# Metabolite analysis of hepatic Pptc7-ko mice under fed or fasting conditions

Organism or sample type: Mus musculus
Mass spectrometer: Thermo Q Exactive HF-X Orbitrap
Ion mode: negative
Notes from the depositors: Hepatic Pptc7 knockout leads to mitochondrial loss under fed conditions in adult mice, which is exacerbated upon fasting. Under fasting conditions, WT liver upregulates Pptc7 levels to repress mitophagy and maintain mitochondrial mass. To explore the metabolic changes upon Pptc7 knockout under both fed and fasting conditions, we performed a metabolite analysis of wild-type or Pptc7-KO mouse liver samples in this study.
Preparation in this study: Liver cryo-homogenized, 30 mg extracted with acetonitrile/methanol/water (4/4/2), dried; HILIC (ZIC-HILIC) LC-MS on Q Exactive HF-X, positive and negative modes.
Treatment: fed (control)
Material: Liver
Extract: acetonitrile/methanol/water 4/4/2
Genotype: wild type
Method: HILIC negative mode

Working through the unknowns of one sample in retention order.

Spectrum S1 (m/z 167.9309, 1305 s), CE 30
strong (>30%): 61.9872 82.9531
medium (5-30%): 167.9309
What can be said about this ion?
Reads as inorganic or metal-containing ion. (p = 0.80)

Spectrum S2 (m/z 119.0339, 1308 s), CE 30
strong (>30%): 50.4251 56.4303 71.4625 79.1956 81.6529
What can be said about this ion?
Tentative composition C4H7O4-. This ion alone may not settle the call. Much of the strong signal is not assigned to this ion.

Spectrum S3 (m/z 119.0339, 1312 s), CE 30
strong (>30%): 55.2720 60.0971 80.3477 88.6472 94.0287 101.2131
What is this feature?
Tentative composition C4H7O4-. This ion alone may not settle the call. Much of the strong signal is not assigned to this ion.

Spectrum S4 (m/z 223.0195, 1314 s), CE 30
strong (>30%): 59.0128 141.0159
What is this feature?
Reads as salt cluster ion (C6H9O6Na2-). A better scan would help confirm this. (p = 0.95)

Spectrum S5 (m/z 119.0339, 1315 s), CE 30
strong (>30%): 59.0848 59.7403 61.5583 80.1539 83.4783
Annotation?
Tentative composition C4H7O4-. This ion alone may not settle the call. Much of the strong signal is not assigned to this ion.

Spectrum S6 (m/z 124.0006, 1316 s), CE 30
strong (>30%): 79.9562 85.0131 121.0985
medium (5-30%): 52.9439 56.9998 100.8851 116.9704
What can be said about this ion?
Reads as inorganic or metal-containing ion. (p = 0.65)

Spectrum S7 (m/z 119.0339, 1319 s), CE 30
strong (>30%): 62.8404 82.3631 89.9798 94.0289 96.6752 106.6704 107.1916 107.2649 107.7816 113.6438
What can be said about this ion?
Tentative composition C4H7O4-. This ion alone may not settle the call. Much of the strong signal is not assigned to this ion.

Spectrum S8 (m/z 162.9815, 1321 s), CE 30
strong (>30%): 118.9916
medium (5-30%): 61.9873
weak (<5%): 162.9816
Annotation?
Tentative composition C3F5O2-. (p = 0.85).
Annotated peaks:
- 162.9816 C3F5O2- (precursor)
- 118.9916 C2F5- loss of CO2

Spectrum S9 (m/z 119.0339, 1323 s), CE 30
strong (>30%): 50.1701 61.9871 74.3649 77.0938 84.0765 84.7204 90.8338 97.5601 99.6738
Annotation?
Tentative composition C4H7O4-. This ion alone may not settle the call. Much of the strong signal is not assigned to this ion.

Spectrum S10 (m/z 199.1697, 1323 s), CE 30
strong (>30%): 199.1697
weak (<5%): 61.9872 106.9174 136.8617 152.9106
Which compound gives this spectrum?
Tentative composition C12H23O2-. A better scan would help confirm this.

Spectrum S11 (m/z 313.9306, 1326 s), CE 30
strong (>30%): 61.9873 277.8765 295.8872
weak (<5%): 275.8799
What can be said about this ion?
Reads as inorganic or metal-containing ion. (p = 0.80)

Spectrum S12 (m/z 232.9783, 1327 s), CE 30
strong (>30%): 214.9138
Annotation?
Reads as inorganic or metal-containing ion. (p = 0.80) The spectrum may be mixed.

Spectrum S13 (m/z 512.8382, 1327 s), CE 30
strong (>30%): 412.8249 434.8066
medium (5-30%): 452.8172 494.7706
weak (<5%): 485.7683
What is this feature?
Reads as inorganic or metal-containing ion. (p = 0.80)

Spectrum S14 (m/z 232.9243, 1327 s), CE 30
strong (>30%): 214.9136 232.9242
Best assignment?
Reads as inorganic or metal-containing ion. A better scan would help confirm this. (p = 0.78)

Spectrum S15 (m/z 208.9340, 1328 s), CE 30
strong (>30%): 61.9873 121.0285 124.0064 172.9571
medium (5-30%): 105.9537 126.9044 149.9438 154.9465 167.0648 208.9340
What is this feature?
Reads as metal adduct ion. (p = 0.69)

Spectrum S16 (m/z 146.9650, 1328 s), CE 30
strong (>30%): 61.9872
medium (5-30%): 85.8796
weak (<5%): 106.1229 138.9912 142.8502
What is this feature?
Reads as inorganic or metal-containing ion. (p = 0.65)

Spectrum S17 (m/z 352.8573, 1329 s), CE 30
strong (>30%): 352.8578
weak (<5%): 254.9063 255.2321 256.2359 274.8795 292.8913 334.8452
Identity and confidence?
Reads as inorganic or metal-containing ion. (p = 0.80)

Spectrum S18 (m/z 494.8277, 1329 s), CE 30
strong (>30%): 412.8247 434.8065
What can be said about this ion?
Reads as inorganic or metal-containing ion. (p = 0.80)

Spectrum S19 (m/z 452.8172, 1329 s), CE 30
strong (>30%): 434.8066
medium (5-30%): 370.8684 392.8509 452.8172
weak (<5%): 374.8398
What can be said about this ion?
Reads as inorganic or metal-containing ion. (p = 0.80)

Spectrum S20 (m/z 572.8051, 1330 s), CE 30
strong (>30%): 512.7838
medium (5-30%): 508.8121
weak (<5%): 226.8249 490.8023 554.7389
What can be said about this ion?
Reads as inorganic or metal-containing ion. (p = 0.80)

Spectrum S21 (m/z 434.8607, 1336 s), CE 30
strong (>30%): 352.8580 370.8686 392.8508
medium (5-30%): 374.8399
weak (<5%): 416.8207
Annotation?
Reads as inorganic or metal-containing ion. (p = 0.80)

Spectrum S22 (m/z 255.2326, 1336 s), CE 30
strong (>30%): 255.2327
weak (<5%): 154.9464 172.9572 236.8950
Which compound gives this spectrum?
Tentative composition C16H31O2-.

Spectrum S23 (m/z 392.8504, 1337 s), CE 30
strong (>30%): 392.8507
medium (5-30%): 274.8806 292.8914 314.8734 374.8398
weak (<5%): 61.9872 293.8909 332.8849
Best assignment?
Reads as inorganic or metal-containing ion. (p = 0.80)

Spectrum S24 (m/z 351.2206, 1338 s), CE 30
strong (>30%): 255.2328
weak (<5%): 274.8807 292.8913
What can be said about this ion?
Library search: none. Candidate ion formulas, none certain: C17H35O5S- (66% of fragment height).

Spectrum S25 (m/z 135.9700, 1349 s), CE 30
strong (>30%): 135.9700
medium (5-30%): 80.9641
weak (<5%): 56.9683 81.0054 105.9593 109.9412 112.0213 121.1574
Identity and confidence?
Likely formula C2H3NO4S ([M-H]-, ion C2H2NO4S-). A better scan would help confirm this. (p = 0.92).
Chance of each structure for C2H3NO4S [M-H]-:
- isocyanatomethanesulfonic acid, O=C=NCS(=O)(=O)O, p=0.17
- O=C1COS(=O)(=O)N1 (in silico), p=0.04
- not listed, p=0.79
Annotated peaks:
- 135.9700 C2H2NO4S- (precursor)
- 105.9593 CNO3S- loss of CH2O
- 80.9641 HO3S- loss of C2HNO

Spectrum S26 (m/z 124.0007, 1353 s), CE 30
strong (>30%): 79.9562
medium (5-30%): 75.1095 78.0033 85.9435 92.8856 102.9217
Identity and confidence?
Reads as inorganic or metal-containing ion. (p = 0.65)

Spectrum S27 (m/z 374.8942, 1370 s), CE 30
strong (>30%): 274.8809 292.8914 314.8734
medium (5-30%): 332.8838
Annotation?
Reads as inorganic or metal-containing ion. (p = 0.80)

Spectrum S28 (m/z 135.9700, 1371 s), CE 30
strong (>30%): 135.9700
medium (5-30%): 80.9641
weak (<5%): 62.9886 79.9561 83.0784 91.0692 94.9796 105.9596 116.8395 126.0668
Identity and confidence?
Likely formula C2H3NO4S ([M-H]-, ion C2H2NO4S-). A better scan would help confirm this. (p = 0.77).
Annotated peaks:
- 135.9700 C2H2NO4S- (precursor)
- 105.9596 CNO3S- loss of CH2O
- 80.9641 HO3S- loss of C2HNO

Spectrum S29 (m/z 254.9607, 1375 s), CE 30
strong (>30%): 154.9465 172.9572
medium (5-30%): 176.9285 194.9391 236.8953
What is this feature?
Reads as inorganic or metal-containing ion. (p = 0.80) The spectrum may be mixed.

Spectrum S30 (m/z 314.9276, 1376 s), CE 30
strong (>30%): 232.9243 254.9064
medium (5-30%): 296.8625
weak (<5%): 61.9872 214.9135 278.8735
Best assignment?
Reads as inorganic or metal-containing ion. (p = 0.80)

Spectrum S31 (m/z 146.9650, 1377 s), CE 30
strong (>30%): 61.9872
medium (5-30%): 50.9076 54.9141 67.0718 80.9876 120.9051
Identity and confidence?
Reads as inorganic or metal-containing ion. (p = 0.65)

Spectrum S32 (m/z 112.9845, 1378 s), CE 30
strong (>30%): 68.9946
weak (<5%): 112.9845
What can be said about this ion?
[M-H]- of C2HF3O2; best candidate, uncertain: Trifluoroacetic acid, O=C(O)C(F)(F)F. (p = 0.56).
Annotated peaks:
- 112.9845 C2F3O2- (precursor)
- 68.9946 CF3- loss of CO2

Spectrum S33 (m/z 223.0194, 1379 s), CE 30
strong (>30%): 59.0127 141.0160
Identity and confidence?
Reads as salt cluster ion (C6H9O6Na2-). (p = 0.97)

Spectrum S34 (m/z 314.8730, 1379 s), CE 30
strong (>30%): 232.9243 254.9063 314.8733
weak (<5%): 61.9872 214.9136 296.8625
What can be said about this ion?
Reads as inorganic or metal-containing ion. (p = 0.80) The spectrum may be mixed.
